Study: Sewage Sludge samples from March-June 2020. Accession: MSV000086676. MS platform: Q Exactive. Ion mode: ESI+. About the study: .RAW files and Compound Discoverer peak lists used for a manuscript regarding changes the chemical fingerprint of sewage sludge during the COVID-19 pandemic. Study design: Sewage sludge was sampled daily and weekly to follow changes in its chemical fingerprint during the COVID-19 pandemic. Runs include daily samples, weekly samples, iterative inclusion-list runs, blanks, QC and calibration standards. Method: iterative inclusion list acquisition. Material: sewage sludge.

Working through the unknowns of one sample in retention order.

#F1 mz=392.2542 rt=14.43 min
57.071:11[C4H9+] 71.086:10[C5H11+] 75.915:5 86.097:6[C5H12N+] 116.890:4 120.081:22[C8H10N+] 136.135:5 149.023:100[C8H5O3+] 150.027:49 167.034:6[C8H7O4+] 168.037:9 190.814:5 233.166:10[C14H21N2O+]
Call: Best ion formula, uncertain: C21H34N3O4+. The call may need more than this one scan.
Candidates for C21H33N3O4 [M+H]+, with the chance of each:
CC(C)(C)C(=O)Nc1cc(NC(=O)C(C)(C)C)c(O)c(NC(=O)C(C)(C)C)c1 (in silico) (12%)
something else (88%)

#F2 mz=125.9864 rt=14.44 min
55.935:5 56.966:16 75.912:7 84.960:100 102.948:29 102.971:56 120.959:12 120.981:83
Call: Reads as inorganic or metal-containing ion.

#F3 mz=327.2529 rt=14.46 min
57.071:100[C4H9+] 57.984:5 67.055:8[C5H7+] 69.018:5 75.915:6 80.955:4 84.032:5 109.102:15[C8H13+] 116.154:6 127.112:37[C8H15O+] 316.067:6 327.252:47[precursor]
Call: Best ion formula, uncertain: C19H35O4+.

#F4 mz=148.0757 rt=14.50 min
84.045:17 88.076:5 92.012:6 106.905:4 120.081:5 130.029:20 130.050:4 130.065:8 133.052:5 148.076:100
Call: C9H10NO+; most likely C9H9NO as [M+H]+. No structure assigned.

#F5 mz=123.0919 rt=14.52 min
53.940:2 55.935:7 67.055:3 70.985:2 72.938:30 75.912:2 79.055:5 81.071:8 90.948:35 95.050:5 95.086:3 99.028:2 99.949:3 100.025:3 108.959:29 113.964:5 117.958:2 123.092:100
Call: Best ion formula, uncertain: C7H11N2+. The call may need more than this one scan.

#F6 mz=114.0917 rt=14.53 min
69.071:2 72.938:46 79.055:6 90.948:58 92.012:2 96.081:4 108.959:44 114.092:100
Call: Best ion formula, uncertain: C6H12NO+. Some main peaks are unassigned, so the spectrum may be mixed.

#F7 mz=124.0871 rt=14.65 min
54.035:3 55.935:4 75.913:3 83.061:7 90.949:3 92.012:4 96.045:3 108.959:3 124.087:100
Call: Best ion formula, uncertain: C6H10N3+. A better scan would help confirm this.

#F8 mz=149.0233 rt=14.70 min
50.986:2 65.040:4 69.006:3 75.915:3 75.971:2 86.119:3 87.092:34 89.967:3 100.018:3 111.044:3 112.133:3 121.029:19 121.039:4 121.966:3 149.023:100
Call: Ion formula C8H5O3+; adduct and structure open.

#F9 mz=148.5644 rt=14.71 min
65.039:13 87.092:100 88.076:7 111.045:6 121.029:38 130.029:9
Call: No confident formula. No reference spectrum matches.

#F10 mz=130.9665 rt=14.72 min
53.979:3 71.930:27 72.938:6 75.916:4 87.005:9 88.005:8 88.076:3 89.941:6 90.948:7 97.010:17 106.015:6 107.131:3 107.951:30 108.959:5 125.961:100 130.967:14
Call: Reads as inorganic or metal-containing ion.

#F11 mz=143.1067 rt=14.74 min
55.019:6 55.055:69[C4H7+] 55.935:17 59.050:6[C3H7O+] 69.071:15[C5H9+] 79.055:8[C6H7+] 81.071:8[C6H9+] 83.050:8[C5H7O+] 83.086:51[C6H11+] 89.970:6 97.102:100[C7H13+] 101.950:11 107.086:11[C8H11+] 120.024:19 125.096:37[C8H13O+] 128.951:7 137.971:35 143.106:9[precursor]
Call: Tentatively gamma-Octanolactone, CCCCC1CCC(=O)O1 (C8H14O2, [M+H]+).
Candidates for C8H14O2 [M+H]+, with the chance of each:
gamma-Octanolactone, CCCCC1CCC(=O)O1 (51%)
CCCC1CCCC(=O)O1 (17%)
something else (32%)

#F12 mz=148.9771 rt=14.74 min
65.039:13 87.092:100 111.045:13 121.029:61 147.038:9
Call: No confident formula. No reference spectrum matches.

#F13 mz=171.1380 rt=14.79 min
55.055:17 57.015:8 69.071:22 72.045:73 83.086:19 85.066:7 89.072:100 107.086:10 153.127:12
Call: C10H19O2+; most likely C10H18O2 as [M+H]+. No structure assigned.

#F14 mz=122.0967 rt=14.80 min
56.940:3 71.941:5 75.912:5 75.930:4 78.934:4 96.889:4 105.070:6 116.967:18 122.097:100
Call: Best ion formula, uncertain: C8H12N+. A better scan would help confirm this.

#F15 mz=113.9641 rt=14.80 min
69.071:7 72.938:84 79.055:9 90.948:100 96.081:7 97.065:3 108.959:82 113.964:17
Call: Reads as iron adduct ion (FeC2H4NO+).

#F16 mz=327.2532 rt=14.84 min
54.907:6 57.071:100[C4H9+] 67.055:9[C5H7+] 99.001:5 103.090:6 104.001:6 109.102:15[C8H13+] 127.112:22[C8H15O+] 170.851:9 205.853:7 213.940:6 227.769:7 327.253:43[precursor]
Call: Best ion formula, uncertain: C19H35O4+.

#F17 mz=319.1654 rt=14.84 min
92.011:11 139.042:7 148.076:100[C9H10NO+] 166.086:90[C9H12NO2+] 176.070:8 188.071:9[C11H10NO2+] 194.081:76[C10H12NO3+] 228.102:11[C14H14NO2+] 256.096:35 273.160:19[C16H21N2O2+] 283.147:7 284.090:9 301.154:18 302.103:21 319.166:12[precursor]
Call: C17H23N2O4+; most likely C17H22N2O4 as [M+H]+. No structure assigned.

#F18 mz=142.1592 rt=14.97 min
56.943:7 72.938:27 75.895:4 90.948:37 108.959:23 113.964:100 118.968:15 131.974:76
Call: Best ion formula, uncertain: C9H20N+. Possibly formed in the source. Some main peaks are unassigned, so the spectrum may be mixed.

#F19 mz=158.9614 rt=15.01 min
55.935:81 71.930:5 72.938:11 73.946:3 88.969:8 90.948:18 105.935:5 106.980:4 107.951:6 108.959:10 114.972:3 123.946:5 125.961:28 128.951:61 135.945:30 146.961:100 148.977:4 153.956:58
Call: Reads as inorganic or metal-containing ion.

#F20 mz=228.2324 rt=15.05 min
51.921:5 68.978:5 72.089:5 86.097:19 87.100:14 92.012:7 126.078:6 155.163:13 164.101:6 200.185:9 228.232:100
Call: Best ion formula, uncertain: C14H30NO+. A better scan would help confirm this.

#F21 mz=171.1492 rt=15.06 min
55.055:9[C4H7+] 69.071:22[C5H9+] 72.045:48[C3H6NO+] 83.086:14[C6H11+] 89.072:74[C3H9N2O+] 135.117:9 146.165:6 153.128:5 171.149:100[precursor]
Call: Tentatively 3-Cyclohexyl-1,1-dimethylurea, CN(C)C(=O)NC1CCCCC1 (C9H18N2O, [M+H]+).
Candidates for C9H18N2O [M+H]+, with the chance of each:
3-Cyclohexyl-1,1-dimethylurea, CN(C)C(=O)NC1CCCCC1 (61%)
something else (39%)

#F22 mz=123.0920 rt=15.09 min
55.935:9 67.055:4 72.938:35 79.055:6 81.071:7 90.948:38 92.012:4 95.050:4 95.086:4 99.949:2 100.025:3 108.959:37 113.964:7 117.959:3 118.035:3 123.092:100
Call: Best ion formula, uncertain: C7H11N2+. The call may need more than this one scan. Some main peaks are unassigned, so the spectrum may be mixed.

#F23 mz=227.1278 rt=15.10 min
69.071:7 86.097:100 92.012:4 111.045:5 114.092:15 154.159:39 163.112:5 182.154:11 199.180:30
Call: Low-mass fragments fit 86.097 C5H12N+. Often a marker: 86.097 (leucine or isoleucine immonium); isomers are possible. No confident formula. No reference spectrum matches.

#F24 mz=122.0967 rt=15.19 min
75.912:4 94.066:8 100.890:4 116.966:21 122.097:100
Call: Best ion formula, uncertain: C8H12N+. A better scan would help confirm this.

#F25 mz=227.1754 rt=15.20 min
69.071:4 72.045:3 86.097:100[C5H12N+] 98.097:3 114.092:15[C6H12NO+] 154.159:24[C10H20N+] 182.154:19[C11H20NO+] 199.180:20[C11H23N2O+] 227.175:79[precursor]
Call: [M+H]+ of C12H22N2O2; a weak lead is Cyclo(L-leucyl-leucyl), CC(C)CC1NC(=O)C(CC(C)C)NC1=O or something close to it.
Candidates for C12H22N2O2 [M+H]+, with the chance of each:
Cyclo(L-leucyl-leucyl), CC(C)CC1NC(=O)C(CC(C)C)NC1=O (52%)
Cyclo-(Leu-Ile), CCC(C)C1N=C(O)C(CC(C)C)N=C1O (4%)
something else (44%)
